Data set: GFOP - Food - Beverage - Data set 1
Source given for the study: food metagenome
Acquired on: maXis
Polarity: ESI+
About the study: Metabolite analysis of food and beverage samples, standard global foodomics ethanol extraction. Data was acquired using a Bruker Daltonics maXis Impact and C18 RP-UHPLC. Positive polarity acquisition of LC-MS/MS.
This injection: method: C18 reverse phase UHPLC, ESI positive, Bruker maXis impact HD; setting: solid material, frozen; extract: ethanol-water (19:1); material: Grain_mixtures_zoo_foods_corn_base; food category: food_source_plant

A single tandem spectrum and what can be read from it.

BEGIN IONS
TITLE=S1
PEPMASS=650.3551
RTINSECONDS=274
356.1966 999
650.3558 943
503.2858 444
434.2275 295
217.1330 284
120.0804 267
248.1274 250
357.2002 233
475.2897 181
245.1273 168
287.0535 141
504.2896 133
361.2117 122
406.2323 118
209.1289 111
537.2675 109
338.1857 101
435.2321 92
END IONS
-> Ion formula probably C35H48N5O7+.
Peak formulas, by exact mass: 120.0804 = C8H10N+; 209.1289 = C11H17N2O2+; 217.1330 = C13H17N2O+; 245.1273 = C14H17N2O2+; 248.1274 = C14H18NO3+; 287.0535 = C15H11O6+; 338.1857 = C20H24N3O2+; 356.1966 = C20H26N3O3+; 361.2117 = C20H29N2O4+; 406.2323 = C21H32N3O5+; 434.2275 = C22H32N3O6+; 475.2897 = C25H39N4O5+; 503.2858 = C26H39N4O6+; 537.2675 = C29H37N4O6+; 650.3558 = C35H48N5O7+ (precursor)
